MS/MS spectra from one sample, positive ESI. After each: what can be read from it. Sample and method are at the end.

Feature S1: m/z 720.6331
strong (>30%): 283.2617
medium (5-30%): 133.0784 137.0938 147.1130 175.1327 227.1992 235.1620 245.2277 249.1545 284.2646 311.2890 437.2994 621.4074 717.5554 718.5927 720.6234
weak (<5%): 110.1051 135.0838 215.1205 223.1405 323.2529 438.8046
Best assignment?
Tentatively CCCCCCCCCCCCCCCC(=O)OCCOCCOCCOCCOCCOCCOCCCCCCCCCCCCC or a related isomer (C41H82O8, [M+NH4]+). A better scan would help confirm this. It comes off at 11.6 min.
Assigned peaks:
283.2617 C18H35O2+
227.1992 C14H27O2+
175.1327 C9H19O3+
Possible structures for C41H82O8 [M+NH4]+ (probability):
CCCCCCCCCCCCCCCC(=O)OCCOCCOCCOCCOCCOCCOCCCCCCCCCCCCC: 59%
not listed: 41%

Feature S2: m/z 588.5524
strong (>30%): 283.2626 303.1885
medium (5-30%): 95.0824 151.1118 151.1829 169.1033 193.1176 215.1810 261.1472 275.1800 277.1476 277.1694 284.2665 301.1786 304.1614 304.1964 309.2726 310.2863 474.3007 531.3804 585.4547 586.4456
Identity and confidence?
Best ion formula, uncertain: C35H74NO5+. A better scan would help confirm this. It comes off at 11.6 min.

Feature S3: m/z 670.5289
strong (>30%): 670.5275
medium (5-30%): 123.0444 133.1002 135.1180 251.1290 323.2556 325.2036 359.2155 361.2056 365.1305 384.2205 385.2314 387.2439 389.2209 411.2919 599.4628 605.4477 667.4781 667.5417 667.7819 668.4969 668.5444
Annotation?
Fragments with one fitting formula: 133.1002 C10H13+, 123.0444 C7H7O2+. Formula: undetermined. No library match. It comes off at 11.6 min.

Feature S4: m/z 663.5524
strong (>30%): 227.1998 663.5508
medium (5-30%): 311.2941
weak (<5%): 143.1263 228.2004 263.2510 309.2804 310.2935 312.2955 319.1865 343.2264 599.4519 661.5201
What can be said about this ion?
Best ion formula, uncertain: C41H75O6+. It comes off at 11.6 min.
Assigned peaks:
663.5508 C41H75O6+ precursor
343.2264 C22H31O3+
311.2941 C20H39O2+
227.1998 C14H27O2+

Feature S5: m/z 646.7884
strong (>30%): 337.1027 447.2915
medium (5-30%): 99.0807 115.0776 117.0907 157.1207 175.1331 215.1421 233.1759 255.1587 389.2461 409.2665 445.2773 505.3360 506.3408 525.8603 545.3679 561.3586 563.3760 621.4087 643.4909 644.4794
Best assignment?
Fragments with one fitting formula: 117.0907 C6H13O2+, 99.0807 C6H11O+. Formula: undetermined. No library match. It comes off at 11.6 min.

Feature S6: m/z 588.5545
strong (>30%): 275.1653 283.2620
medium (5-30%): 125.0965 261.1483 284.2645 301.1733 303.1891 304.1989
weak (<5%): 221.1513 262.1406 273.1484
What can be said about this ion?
C35H74NO5+; most likely C35H70O5 as [M+NH4]+. No structure assigned. It comes off at 11.7 min.
Assigned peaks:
283.2620 C18H35O2+
125.0965 C8H13O+
Possible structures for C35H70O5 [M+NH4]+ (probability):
2-[2-(2-tridecoxyethoxy)ethoxy]ethyl hexadecanoate, CCCCCCCCCCCCCCCC(=O)OCCOCCOCCOCCCCCCCCCCCCC: 52%
not listed: 48%

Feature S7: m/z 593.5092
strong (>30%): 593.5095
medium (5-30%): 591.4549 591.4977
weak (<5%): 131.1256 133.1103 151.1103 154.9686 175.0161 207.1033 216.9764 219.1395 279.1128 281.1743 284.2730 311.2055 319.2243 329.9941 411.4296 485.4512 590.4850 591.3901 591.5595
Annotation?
Best ion formula, uncertain: C35H70NaO5+. This ion alone may not settle the call. It comes off at 11.7 min.

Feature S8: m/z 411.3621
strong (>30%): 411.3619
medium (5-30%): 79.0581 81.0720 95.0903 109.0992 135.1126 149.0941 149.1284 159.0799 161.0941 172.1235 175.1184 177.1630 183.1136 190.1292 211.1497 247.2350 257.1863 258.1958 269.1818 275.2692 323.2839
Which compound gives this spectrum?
Ion formula C29H47O+; adduct and structure open. A better scan would help confirm this. It comes off at 11.7 min.

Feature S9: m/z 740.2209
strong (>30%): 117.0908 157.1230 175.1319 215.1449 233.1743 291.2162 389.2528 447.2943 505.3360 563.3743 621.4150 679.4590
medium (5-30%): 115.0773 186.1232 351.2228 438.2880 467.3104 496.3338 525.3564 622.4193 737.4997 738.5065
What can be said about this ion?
Fragments with one fitting formula: 117.0908 C6H13O2+. Formula: undetermined. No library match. It comes off at 11.7 min.

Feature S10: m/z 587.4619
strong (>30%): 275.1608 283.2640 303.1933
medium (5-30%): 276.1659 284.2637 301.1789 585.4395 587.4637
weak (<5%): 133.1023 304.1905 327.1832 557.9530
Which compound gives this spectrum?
Best ion formula, uncertain: C37H63O5+. A better scan would help confirm this. It comes off at 11.8 min.

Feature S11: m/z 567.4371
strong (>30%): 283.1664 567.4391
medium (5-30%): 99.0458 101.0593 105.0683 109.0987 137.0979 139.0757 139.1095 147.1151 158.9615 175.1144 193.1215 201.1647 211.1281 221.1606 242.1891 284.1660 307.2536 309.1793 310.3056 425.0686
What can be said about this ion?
Best ion formula, uncertain: C37H59O4+. A better scan would help confirm this. Much of the strong signal is not assigned to this ion. It comes off at 11.8 min.

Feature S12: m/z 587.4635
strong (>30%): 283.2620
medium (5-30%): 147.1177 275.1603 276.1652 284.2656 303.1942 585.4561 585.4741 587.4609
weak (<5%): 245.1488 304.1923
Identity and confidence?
Best ion formula, uncertain: C37H63O5+. A better scan would help confirm this. It comes off at 11.8 min.
Assigned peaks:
303.1942 C19H27O3+
283.2620 C18H35O2+

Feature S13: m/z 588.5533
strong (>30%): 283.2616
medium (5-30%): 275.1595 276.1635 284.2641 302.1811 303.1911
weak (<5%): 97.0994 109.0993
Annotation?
C35H74NO5+; most likely C35H70O5 as [M+NH4]+. No structure assigned. It comes off at 11.8 min.
Assigned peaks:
283.2616 C18H35O2+
Possible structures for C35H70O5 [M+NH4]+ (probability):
2-[2-(2-tridecoxyethoxy)ethoxy]ethyl hexadecanoate, CCCCCCCCCCCCCCCC(=O)OCCOCCOCCOCCCCCCCCCCCCC: 52%
not listed: 48%

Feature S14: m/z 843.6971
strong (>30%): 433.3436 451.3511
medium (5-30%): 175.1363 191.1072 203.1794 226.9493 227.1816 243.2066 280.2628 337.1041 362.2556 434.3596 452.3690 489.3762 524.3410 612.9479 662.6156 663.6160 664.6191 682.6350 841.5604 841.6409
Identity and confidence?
Best ion formula, uncertain: C58H92NaO2+. A better scan would help confirm this. It comes off at 11.8 min.
Assigned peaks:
451.3511 C29H48NaO2+
203.1794 C15H23+

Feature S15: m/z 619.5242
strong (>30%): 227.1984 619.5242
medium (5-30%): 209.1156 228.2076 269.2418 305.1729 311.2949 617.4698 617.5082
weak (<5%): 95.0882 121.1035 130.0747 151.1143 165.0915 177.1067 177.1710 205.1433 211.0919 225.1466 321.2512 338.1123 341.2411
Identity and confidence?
Best ion formula, uncertain: C39H71O5+. A better scan would help confirm this. It comes off at 11.8 min.

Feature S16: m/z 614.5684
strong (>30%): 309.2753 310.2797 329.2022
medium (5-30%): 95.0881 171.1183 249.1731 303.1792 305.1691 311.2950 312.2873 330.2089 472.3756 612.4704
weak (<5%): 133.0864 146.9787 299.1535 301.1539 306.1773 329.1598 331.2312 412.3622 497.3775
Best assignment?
Best ion formula, uncertain: C37H76NO5+. Much of the strong signal is not assigned to this ion. It comes off at 11.9 min.

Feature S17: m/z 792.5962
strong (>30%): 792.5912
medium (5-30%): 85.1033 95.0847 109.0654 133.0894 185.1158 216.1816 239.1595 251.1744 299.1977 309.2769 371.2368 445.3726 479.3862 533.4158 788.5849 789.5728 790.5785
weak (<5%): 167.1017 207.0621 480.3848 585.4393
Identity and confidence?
Best ion formula, uncertain: C44H83NNaO9+. This ion alone may not settle the call. It comes off at 11.9 min.

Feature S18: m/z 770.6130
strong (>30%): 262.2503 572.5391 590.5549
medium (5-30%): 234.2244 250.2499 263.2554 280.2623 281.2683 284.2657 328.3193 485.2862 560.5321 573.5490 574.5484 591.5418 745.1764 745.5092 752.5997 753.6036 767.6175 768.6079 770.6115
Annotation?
Ion formula C44H84NO9+; adduct and structure open. A better scan would help confirm this. It comes off at 11.9 min.

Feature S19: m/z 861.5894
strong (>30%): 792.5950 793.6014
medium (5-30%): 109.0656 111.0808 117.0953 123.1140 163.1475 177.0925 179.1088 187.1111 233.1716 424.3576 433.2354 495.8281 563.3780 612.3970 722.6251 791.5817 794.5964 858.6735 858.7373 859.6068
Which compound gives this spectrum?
Best ion formula, uncertain: C46H85O14+. It comes off at 12.0 min.
Assigned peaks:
791.5817 C43H83O12+ loss of C3H2O2
563.3780 C29H55O10+
433.2354 C28H33O4+
187.1111 C13H15O+
163.1475 C12H19+
111.0808 C7H11O+

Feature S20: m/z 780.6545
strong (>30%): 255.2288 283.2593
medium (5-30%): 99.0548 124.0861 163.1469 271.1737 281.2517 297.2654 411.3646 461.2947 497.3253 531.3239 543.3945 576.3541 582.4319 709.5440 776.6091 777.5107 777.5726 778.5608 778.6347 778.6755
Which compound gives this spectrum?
Fragments with one fitting formula: 163.1469 C12H19+, 124.0861 C6H10N3+, 99.0548 C4H7N2O+. Formula: undetermined. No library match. It comes off at 12.0 min.

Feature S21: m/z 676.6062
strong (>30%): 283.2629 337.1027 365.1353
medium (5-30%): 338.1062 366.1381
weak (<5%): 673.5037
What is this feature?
Best ion formula, uncertain: C39H82NO7+. It comes off at 12.0 min.

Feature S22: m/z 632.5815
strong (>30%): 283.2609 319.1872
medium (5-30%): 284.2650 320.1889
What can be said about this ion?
Tentatively CCCCCCCCCCCCCCCC(=O)OCCOCCOCCOCCOCCCCCCCCCCCCC or a related isomer (C37H74O6, [M+NH4]+). It comes off at 12.1 min.
Assigned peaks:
283.2609 C18H35O2+
Possible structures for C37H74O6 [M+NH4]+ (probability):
CCCCCCCCCCCCCCCC(=O)OCCOCCOCCOCCOCCCCCCCCCCCCC: 39%
not listed: 61%

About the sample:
Source: Homo sapiens
Mass spectrometer: maXis
Study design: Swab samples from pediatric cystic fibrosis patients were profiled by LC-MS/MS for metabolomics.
Clinical group: pediatric cystic fibrosis
Method: maXis LC-MS/MS
Study: Pediatric CF samples
Repository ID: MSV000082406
